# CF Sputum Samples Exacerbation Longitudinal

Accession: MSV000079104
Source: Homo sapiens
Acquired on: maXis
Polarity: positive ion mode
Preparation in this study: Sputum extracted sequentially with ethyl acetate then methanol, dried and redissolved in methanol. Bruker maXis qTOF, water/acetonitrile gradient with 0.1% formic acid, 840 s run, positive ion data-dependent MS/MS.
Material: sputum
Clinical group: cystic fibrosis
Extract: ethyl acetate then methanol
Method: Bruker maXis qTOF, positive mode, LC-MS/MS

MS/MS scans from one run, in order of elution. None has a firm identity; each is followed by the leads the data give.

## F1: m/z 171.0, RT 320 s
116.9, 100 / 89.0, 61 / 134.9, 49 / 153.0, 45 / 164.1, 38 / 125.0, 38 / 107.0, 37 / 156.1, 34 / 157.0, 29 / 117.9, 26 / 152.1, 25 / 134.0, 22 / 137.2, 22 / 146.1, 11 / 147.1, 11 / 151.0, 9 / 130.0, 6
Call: Reads as inorganic or metal-containing ion. Estimated probability 0.65.

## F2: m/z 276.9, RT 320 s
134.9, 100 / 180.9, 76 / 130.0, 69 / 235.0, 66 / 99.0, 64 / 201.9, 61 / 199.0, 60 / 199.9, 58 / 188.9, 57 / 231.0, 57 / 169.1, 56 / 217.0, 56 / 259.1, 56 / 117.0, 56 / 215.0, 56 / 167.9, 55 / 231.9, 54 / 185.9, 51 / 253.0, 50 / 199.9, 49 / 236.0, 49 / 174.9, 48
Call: Reads as inorganic or metal-containing ion. Estimated probability 0.65.

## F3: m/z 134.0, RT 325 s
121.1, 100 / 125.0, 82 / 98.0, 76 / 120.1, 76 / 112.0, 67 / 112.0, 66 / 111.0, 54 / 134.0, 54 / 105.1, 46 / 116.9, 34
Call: Reads as inorganic or metal-containing ion. Estimated probability 0.65.

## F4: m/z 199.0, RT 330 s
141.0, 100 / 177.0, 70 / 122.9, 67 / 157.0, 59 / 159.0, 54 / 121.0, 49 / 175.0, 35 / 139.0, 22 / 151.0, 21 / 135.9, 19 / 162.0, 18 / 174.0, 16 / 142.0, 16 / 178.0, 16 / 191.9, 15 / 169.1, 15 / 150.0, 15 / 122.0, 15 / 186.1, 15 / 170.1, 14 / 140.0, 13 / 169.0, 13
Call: Reads as inorganic or metal-containing ion. Estimated probability 0.80.

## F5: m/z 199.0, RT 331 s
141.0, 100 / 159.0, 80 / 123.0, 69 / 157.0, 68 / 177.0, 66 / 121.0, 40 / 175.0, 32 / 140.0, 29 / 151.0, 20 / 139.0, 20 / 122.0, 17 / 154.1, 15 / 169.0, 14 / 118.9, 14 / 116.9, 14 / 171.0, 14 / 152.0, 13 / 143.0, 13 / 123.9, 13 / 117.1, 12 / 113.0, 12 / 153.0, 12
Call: Reads as inorganic or metal-containing ion. Estimated probability 0.80.

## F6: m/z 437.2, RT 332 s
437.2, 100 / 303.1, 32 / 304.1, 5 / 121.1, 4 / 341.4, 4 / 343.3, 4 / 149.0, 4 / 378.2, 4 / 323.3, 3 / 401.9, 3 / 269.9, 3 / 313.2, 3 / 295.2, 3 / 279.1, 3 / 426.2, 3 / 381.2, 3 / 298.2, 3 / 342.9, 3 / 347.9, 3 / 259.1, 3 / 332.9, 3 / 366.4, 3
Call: Ion formula probably C24H30NaO6+. This ion alone may not settle the call.

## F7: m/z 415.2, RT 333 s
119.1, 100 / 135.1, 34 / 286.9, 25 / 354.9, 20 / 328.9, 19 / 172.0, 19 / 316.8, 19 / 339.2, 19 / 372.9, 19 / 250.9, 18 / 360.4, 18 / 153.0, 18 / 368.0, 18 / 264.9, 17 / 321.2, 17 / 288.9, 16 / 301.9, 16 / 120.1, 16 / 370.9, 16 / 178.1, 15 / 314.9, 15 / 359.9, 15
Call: Ion formula probably C24H31O6+. This scan alone may not settle the call.

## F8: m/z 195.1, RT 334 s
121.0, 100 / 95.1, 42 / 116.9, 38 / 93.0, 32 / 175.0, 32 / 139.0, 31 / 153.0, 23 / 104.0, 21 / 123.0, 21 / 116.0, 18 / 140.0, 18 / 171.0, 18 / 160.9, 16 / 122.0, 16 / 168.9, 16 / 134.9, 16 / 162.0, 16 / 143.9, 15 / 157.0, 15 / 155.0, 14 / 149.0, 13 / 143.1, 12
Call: Ion formula probably C11H15O3+. This scan alone may not settle the call.

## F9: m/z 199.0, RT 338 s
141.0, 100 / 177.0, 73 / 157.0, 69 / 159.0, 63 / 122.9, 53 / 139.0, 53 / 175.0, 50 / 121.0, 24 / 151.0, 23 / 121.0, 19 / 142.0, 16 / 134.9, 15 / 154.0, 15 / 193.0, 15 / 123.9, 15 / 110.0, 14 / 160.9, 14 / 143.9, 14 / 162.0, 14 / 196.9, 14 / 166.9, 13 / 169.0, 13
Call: Reads as inorganic or metal-containing ion. Estimated probability 0.80.

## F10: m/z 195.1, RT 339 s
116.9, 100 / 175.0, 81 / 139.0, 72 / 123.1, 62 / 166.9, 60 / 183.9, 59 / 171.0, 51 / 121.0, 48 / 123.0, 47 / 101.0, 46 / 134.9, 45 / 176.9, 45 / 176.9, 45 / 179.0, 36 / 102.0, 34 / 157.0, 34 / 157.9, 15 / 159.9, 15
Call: Ion formula probably C11H15O3+. This scan alone may not settle the call.

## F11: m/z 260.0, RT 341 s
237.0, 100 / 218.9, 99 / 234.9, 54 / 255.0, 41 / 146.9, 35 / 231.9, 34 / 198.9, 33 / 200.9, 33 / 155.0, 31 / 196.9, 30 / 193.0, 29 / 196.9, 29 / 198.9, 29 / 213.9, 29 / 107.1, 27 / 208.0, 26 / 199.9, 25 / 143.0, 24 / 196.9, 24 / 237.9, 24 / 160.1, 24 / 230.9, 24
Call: Reads as inorganic or metal-containing ion. Estimated probability 0.65.

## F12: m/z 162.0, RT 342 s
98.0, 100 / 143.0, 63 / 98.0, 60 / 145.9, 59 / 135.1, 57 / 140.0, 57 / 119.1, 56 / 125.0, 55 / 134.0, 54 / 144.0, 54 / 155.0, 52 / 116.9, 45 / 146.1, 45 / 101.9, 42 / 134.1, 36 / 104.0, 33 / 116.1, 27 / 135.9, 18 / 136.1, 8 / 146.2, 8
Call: Reads as inorganic or metal-containing ion. Estimated probability 0.65.

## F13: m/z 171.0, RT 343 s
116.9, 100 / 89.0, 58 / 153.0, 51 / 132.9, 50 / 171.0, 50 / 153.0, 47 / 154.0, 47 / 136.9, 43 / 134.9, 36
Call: Reads as inorganic or metal-containing ion. Estimated probability 0.65.

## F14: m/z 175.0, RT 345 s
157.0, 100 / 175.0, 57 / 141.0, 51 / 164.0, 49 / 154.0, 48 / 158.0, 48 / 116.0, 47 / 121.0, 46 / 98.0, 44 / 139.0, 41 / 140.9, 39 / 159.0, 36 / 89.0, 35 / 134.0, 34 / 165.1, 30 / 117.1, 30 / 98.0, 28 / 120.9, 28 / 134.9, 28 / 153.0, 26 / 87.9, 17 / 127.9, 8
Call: Reads as inorganic or metal-containing ion. Estimated probability 0.65.

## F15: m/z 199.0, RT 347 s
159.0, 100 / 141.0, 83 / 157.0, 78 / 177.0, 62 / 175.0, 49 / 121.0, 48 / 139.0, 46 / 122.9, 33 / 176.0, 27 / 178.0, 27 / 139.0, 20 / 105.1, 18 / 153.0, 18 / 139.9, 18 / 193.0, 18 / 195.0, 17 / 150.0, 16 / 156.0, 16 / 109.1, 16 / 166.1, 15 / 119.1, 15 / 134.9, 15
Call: Reads as inorganic or metal-containing ion. Estimated probability 0.80.

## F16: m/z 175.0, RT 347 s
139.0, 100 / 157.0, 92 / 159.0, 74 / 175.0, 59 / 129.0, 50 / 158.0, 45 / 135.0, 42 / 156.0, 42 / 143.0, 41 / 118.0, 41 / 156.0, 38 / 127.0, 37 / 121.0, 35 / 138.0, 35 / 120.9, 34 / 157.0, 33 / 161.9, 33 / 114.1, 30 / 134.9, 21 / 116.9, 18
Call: Reads as inorganic or metal-containing ion. Estimated probability 0.65.

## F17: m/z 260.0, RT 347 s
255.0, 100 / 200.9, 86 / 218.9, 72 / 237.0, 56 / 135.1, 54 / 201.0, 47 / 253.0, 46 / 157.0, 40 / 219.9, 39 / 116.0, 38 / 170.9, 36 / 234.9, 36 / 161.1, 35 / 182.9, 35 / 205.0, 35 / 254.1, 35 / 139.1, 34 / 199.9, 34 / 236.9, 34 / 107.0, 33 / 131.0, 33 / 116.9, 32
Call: Reads as inorganic or metal-containing ion. Estimated probability 0.65.

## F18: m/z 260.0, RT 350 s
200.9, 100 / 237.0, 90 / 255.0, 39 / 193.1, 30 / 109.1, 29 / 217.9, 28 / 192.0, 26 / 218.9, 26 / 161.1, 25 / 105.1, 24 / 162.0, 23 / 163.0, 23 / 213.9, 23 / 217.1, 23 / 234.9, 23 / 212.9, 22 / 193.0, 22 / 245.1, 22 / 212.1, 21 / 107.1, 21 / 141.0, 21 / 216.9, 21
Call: Reads as inorganic or metal-containing ion. Estimated probability 0.65.

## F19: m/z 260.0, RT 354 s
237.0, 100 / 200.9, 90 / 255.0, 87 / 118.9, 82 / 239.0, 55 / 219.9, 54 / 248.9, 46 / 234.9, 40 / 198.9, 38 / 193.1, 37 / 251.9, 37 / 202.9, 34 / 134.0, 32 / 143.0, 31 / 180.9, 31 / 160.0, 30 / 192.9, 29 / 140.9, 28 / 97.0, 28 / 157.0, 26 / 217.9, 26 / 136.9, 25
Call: Reads as inorganic or metal-containing ion. Estimated probability 0.65.

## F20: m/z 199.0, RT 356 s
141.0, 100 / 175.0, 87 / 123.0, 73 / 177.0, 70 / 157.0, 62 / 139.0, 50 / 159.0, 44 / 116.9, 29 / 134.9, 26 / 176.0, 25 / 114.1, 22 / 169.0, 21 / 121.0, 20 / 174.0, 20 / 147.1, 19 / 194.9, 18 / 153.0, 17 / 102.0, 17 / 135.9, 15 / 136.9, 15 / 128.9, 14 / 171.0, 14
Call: Reads as inorganic or metal-containing ion. Estimated probability 0.80.

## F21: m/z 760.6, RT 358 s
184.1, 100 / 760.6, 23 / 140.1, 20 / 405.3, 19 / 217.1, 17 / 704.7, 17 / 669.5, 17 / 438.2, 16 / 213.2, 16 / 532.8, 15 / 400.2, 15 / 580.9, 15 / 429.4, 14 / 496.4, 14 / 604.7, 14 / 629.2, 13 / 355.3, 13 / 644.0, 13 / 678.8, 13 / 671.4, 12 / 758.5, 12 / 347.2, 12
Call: Tentatively the lipid PC 34:1 (C42H82NO8P, [M+H]+).

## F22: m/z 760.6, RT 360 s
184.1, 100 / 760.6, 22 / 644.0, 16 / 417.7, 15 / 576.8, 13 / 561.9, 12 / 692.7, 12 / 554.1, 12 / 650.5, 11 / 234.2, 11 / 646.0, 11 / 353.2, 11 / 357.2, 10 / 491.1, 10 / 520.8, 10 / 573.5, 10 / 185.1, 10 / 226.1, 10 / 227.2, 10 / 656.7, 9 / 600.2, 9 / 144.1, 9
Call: Tentatively the lipid PC 34:1 (C42H82NO8P, [M+H]+).
